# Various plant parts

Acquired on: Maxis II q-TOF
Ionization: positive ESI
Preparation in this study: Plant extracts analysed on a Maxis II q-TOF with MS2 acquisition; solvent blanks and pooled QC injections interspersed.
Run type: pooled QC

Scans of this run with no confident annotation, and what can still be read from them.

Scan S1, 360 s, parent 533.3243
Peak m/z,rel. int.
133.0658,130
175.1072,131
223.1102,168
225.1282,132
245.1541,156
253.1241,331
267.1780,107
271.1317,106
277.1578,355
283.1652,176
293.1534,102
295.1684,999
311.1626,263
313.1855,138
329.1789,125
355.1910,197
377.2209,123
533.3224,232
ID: Ion formula probably C29H45N2O7+. This ion alone may not settle the call. (p = 0.63)

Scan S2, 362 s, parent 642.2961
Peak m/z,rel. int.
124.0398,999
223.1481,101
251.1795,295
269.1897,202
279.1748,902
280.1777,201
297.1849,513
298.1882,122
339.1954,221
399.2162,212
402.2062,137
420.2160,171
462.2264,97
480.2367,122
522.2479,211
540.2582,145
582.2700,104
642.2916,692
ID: Neutral losses: C2H4O2 to 582.2700. Ion C34H44NO11+, likely [M+H]+ of C34H43NO11; structure open. This scan alone may not settle the call. (p = 0.82).
Candidates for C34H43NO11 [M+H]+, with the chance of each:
- C=C1C(OC(C)=O)CC(OC(=O)c2cccnc2)C(C)(C)C=CC(C)C(=O)C2(OC(C)=O)CC(C)C(OC(C)=O)C2C1OC(C)=O (0.22)
- C=C1CC(OC(C)=O)C(OC(=O)c2cccnc2)C(C)(C)C=CC(C)C(=O)C2(OC(C)=O)CC(C)C(OC(C)=O)C2C1OC(C)=O (0.06)
- none of these (0.72)

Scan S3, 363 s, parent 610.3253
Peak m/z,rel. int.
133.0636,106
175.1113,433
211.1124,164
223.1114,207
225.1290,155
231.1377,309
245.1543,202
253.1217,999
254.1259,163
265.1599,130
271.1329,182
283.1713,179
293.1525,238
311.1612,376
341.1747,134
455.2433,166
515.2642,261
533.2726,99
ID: Ion C31H48NO11+, likely [M+NH4]+ of C31H44O11; structure open. This scan alone may not settle the call. (p = 0.88)

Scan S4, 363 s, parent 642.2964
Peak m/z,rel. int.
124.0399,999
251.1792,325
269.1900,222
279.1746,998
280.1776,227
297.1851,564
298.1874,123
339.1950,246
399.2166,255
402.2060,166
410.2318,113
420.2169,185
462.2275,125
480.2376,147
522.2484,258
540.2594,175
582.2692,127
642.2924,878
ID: Neutral losses: C2H4O2 to 582.2692, C6H10O5 to 480.2376, C6H12O6 to 462.2275. Ion C34H44NO11+, likely [M+H]+ of C34H43NO11; structure open. This scan alone may not settle the call. (p = 0.84).
Candidates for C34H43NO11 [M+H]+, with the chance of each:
- C=C1C(OC(C)=O)CC(OC(=O)c2cccnc2)C(C)(C)C=CC(C)C(=O)C2(OC(C)=O)CC(C)C(OC(C)=O)C2C1OC(C)=O (0.22)
- C=C1CC(OC(C)=O)C(OC(=O)c2cccnc2)C(C)(C)C=CC(C)C(=O)C2(OC(C)=O)CC(C)C(OC(C)=O)C2C1OC(C)=O (0.06)
- none of these (0.72)

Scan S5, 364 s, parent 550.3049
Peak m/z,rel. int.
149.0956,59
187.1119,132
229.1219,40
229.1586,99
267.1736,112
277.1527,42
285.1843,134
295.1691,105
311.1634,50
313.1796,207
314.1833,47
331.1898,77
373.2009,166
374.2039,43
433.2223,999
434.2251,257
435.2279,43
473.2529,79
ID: Ion C29H44NO9+, likely [M+NH4]+ of C29H40O9; structure open. Class: Prenol lipids. This scan alone may not settle the call. (p = 0.92)

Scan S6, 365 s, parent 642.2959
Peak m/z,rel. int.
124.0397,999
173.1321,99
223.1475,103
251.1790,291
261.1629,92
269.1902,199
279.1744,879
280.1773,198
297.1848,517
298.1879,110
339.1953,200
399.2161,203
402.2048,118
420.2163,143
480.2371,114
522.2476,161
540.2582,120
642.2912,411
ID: Neutral losses: C6H10O5 to 480.2371. Ion C34H44NO11+, likely [M+H]+ of C34H43NO11; structure open. This scan alone may not settle the call. (p = 0.84).
Candidates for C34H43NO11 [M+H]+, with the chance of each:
- C=C1C(OC(C)=O)CC(OC(=O)c2cccnc2)C(C)(C)C=CC(C)C(=O)C2(OC(C)=O)CC(C)C(OC(C)=O)C2C1OC(C)=O (0.22)
- C=C1CC(OC(C)=O)C(OC(=O)c2cccnc2)C(C)(C)C=CC(C)C(=O)C2(OC(C)=O)CC(C)C(OC(C)=O)C2C1OC(C)=O (0.06)
- none of these (0.72)

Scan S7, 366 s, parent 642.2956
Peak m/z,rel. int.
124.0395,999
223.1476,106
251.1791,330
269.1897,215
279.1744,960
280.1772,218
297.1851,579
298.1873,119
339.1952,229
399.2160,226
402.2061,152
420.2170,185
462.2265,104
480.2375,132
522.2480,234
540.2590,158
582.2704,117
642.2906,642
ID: Neutral losses: C2H4O2 to 582.2704, C6H10O5 to 480.2375, C6H12O6 to 462.2265. Ion C34H44NO11+, likely [M+H]+ of C34H43NO11; structure open. This scan alone may not settle the call. (p = 0.84).
Candidates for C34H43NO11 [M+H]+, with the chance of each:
- C=C1C(OC(C)=O)CC(OC(=O)c2cccnc2)C(C)(C)C=CC(C)C(=O)C2(OC(C)=O)CC(C)C(OC(C)=O)C2C1OC(C)=O (0.22)
- C=C1CC(OC(C)=O)C(OC(=O)c2cccnc2)C(C)(C)C=CC(C)C(=O)C2(OC(C)=O)CC(C)C(OC(C)=O)C2C1OC(C)=O (0.06)
- none of these (0.72)

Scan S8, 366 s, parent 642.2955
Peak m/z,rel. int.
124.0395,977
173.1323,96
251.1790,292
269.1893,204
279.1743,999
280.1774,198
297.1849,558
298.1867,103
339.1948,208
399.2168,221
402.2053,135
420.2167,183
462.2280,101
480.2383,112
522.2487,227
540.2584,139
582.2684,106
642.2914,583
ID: Neutral losses: C2H4O2 to 582.2684, C6H10O5 to 480.2383, C6H12O6 to 462.2280. Ion C34H44NO11+, likely [M+H]+ of C34H43NO11; structure open. This scan alone may not settle the call. (p = 0.83).
Candidates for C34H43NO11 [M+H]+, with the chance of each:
- C=C1C(OC(C)=O)CC(OC(=O)c2cccnc2)C(C)(C)C=CC(C)C(=O)C2(OC(C)=O)CC(C)C(OC(C)=O)C2C1OC(C)=O (0.22)
- C=C1CC(OC(C)=O)C(OC(=O)c2cccnc2)C(C)(C)C=CC(C)C(=O)C2(OC(C)=O)CC(C)C(OC(C)=O)C2C1OC(C)=O (0.06)
- none of these (0.72)

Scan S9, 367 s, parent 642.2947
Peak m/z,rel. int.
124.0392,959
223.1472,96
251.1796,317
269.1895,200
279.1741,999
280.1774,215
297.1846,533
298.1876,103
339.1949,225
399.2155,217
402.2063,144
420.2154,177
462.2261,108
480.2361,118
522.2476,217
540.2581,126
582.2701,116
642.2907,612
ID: Neutral losses: C2H4O2 to 582.2701, C6H10O5 to 480.2361, C6H12O6 to 462.2261. Ion C34H44NO11+, likely [M+H]+ of C34H43NO11; structure open. This scan alone may not settle the call. (p = 0.83).
Candidates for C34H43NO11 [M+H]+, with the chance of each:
- C=C1C(OC(C)=O)CC(OC(=O)c2cccnc2)C(C)(C)C=CC(C)C(=O)C2(OC(C)=O)CC(C)C(OC(C)=O)C2C1OC(C)=O (0.22)
- C=C1CC(OC(C)=O)C(OC(=O)c2cccnc2)C(C)(C)C=CC(C)C(=O)C2(OC(C)=O)CC(C)C(OC(C)=O)C2C1OC(C)=O (0.06)
- none of these (0.72)

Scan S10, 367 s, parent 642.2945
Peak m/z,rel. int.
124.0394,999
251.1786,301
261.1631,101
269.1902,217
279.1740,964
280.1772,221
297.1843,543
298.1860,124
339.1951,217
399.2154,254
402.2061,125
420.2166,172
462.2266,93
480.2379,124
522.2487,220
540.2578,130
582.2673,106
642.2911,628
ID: Neutral losses: C2H4O2 to 582.2673, C6H10O5 to 480.2379. Ion C34H44NO11+, likely [M+H]+ of C34H43NO11; structure open. This scan alone may not settle the call. (p = 0.80).
Candidates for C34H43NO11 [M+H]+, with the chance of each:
- C=C1C(OC(C)=O)CC(OC(=O)c2cccnc2)C(C)(C)C=CC(C)C(=O)C2(OC(C)=O)CC(C)C(OC(C)=O)C2C1OC(C)=O (0.19)
- C=C1CC(OC(C)=O)C(OC(=O)c2cccnc2)C(C)(C)C=CC(C)C(=O)C2(OC(C)=O)CC(C)C(OC(C)=O)C2C1OC(C)=O (0.05)
- none of these (0.76)

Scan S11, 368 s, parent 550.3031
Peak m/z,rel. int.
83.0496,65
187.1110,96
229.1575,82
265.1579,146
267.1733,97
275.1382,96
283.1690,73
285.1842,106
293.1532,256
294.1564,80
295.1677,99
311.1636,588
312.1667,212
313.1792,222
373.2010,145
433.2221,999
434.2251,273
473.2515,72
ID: Ion formula probably C29H44NO9+. (p = 0.79)

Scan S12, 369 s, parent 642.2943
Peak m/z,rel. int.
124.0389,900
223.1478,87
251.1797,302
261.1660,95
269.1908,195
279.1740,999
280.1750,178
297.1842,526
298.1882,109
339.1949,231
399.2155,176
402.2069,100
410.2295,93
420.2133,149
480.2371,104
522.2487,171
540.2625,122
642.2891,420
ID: Neutral losses: C6H10O5 to 480.2371. Ion C34H44NO11+, likely [M+H]+ of C34H43NO11; structure open. This scan alone may not settle the call. (p = 0.80).
Candidates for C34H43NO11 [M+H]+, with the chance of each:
- C=C1C(OC(C)=O)CC(OC(=O)c2cccnc2)C(C)(C)C=CC(C)C(=O)C2(OC(C)=O)CC(C)C(OC(C)=O)C2C1OC(C)=O (0.22)
- C=C1CC(OC(C)=O)C(OC(=O)c2cccnc2)C(C)(C)C=CC(C)C(=O)C2(OC(C)=O)CC(C)C(OC(C)=O)C2C1OC(C)=O (0.06)
- none of these (0.72)

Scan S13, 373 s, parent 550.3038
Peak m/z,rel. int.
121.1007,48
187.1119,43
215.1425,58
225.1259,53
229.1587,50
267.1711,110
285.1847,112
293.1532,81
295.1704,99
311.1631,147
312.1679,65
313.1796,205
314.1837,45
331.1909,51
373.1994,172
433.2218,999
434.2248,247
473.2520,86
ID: Ion C29H44NO9+, likely [M+NH4]+ of C29H40O9; structure open. This scan alone may not settle the call. (p = 0.93)

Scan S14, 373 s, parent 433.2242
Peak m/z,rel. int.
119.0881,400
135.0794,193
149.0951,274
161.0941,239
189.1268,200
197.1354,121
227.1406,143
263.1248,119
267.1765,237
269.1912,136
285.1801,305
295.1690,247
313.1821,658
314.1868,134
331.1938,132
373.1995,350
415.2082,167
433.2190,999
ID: Neutral losses: C2H4O2 to 373.1995. Ion formula probably C24H33O7+. (p = 0.58)

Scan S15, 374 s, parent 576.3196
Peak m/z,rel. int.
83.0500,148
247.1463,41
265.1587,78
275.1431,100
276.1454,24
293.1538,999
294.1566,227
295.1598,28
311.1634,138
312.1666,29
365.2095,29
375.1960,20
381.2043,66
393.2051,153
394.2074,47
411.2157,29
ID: Ion C31H46NO9+, likely [M+NH4]+ of C31H42O9; structure open. This scan alone may not settle the call. (p = 0.91).
Candidates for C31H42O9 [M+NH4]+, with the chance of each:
- CC=C(C)C(=O)OCC1(C)C2C3C=C(COC(C)=O)CC4(O)C(=O)C(C)=CC4C3(O)C(C)CC21OC(=O)C(C)C (0.31)
- CC=C(C)C(=O)OC12CC(C)C3(O)C(C=C(COC(C)=O)CC4(O)C(=O)C(C)=CC43)C1C2(C)COC(=O)C(C)C (0.10)
- none of these (0.59)

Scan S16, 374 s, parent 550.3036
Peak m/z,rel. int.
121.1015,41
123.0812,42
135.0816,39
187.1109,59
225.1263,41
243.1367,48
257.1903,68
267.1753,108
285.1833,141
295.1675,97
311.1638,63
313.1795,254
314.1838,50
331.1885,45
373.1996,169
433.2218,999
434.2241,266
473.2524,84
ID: Ion C29H44NO9+, likely [M+NH4]+ of C29H40O9; structure open. This scan alone may not settle the call. (p = 0.93)

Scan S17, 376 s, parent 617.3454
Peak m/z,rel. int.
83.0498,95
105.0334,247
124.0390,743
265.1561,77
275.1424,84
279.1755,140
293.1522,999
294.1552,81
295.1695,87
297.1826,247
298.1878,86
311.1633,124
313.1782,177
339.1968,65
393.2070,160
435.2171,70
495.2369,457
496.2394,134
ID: Ion formula probably C33H49N2O9+. This ion alone may not settle the call. (p = 0.89)

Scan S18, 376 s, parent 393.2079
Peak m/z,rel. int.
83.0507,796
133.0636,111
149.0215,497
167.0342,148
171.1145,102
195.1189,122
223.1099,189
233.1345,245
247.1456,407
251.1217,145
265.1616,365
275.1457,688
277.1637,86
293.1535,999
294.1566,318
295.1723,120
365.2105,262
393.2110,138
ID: Neutral losses: CO to 365.2105. By mass alone: 83.0507 C5H7O+. No formula scored well. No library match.

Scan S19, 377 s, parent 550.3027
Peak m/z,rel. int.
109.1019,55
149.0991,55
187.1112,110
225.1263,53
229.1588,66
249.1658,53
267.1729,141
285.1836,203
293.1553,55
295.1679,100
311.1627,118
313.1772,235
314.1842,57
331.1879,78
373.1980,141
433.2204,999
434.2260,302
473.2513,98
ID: [M+NH4]+ of C29H40O9; a weak lead is CC=C(C)C(=O)OC1C(C)=CC23OC2(CC(C)C3OC(C)=O)C(=O)C(C)C(OC(C)=O)C2C(C1O)C2(C)C or something close to it. (p = 0.50)

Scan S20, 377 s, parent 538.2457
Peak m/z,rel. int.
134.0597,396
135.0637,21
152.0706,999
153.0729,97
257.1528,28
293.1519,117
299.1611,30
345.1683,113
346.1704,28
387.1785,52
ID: Ion C30H36NO8+, likely [M+H]+ of C30H35NO8; structure open. (p = 0.78).
Candidates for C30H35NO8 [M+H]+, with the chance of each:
- CNc1ccccc1C(=O)OC1C(C)C2(O)C(C=C(C=O)CC3(O)C(=O)C(C)=CC32)C2C(C)(C)C12OC(C)=O (in silico) (0.05)
- CNc1ccccc1C(=O)OC1C(C)C2(O)C3C=C(C)C(=O)C3CC(CC=O)=CC2C2C(C)(C)C12OC(=O)O (0.05)
- none of these (0.90)

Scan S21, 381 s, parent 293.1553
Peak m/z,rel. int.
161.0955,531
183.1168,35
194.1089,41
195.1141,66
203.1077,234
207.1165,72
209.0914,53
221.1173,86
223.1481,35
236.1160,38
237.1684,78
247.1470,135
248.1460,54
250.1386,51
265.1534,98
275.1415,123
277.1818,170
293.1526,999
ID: Neutral losses: CH2O2 to 247.1470. Ion formula probably C20H21O2+. This scan alone may not settle the call. (p = 0.75)

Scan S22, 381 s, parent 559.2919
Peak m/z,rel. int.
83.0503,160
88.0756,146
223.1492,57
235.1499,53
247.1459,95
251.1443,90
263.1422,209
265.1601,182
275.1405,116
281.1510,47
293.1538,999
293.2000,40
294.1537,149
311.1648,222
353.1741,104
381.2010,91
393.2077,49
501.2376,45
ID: Ion C31H43O9+, likely [M+H]+ of C31H42O9; structure open. (p = 0.89).
Candidates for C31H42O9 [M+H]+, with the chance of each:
- CC=C(C)C(=O)OCC1(C)C2C3C=C(COC(C)=O)CC4(O)C(=O)C(C)=CC4C3(O)C(C)CC21OC(=O)C(C)C (0.18)
- CC=C(C)C(=O)OC12CC(C)C3(O)C(C=C(COC(C)=O)CC4(O)C(=O)C(C)=CC43)C1C2(C)COC(=O)C(C)C (0.09)
- none of these (0.73)

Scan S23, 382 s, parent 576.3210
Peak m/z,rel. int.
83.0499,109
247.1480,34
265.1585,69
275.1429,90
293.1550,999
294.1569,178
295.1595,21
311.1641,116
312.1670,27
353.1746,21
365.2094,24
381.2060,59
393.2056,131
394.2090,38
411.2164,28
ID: Ion C31H46NO9+, likely [M+NH4]+ of C31H42O9; structure open. This scan alone may not settle the call. (p = 0.88).
Candidates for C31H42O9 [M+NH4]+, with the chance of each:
- CC=C(C)C(=O)OCC1(C)C2C3C=C(COC(C)=O)CC4(O)C(=O)C(C)=CC4C3(O)C(C)CC21OC(=O)C(C)C (0.28)
- CC=C(C)C(=O)OC12CC(C)C3(O)C(C=C(COC(C)=O)CC4(O)C(=O)C(C)=CC43)C1C2(C)COC(=O)C(C)C (0.09)
- none of these (0.63)

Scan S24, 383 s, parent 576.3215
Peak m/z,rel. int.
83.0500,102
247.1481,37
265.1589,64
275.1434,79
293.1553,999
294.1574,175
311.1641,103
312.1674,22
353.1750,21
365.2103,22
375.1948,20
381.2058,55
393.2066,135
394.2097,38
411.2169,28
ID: Ion C31H46NO9+, likely [M+NH4]+ of C31H42O9; structure open. Class: Prenol lipids. This scan alone may not settle the call. (p = 0.90).
Candidates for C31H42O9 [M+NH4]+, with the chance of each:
- CC=C(C)C(=O)OCC1(C)C2C3C=C(COC(C)=O)CC4(O)C(=O)C(C)=CC4C3(O)C(C)CC21OC(=O)C(C)C (0.28)
- CC=C(C)C(=O)OC12CC(C)C3(O)C(C=C(COC(C)=O)CC4(O)C(=O)C(C)=CC43)C1C2(C)COC(=O)C(C)C (0.09)
- none of these (0.63)

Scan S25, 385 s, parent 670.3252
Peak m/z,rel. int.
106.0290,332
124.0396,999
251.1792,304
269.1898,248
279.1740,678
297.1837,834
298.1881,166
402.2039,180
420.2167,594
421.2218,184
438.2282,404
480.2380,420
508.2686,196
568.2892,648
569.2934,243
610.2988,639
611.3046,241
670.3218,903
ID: Neutral losses: C2H4O2 to 610.2988, C6H10O5 to 508.2686. [M+H]+ of C36H47NO11; a weak lead is C=C1CC(OC(C)=O)C(OC(=O)c2cccnc2)C(C)(C)C=CC(C)C(=O)C2(OC(C)=O)CC(C)C(OC(=O)C(C)C)C2C1OC(C)=O or something close to it. (p = 0.51).
Candidates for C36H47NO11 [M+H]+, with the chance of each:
- C=C1CC(OC(C)=O)C(OC(=O)c2cccnc2)C(C)(C)C=CC(C)C(=O)C2(OC(C)=O)CC(C)C(OC(=O)C(C)C)C2C1OC(C)=O (0.24)
- Esulatin M, (rel)-, C=C1C(OC(=O)C(C)C)CC(OC(=O)c2cccnc2)C(C)(C)C=CC(C)C(=O)C2(OC(C)=O)CC(C)C(OC(C)=O)C2C1OC(C)=O (0.09)
- none of these (0.67)
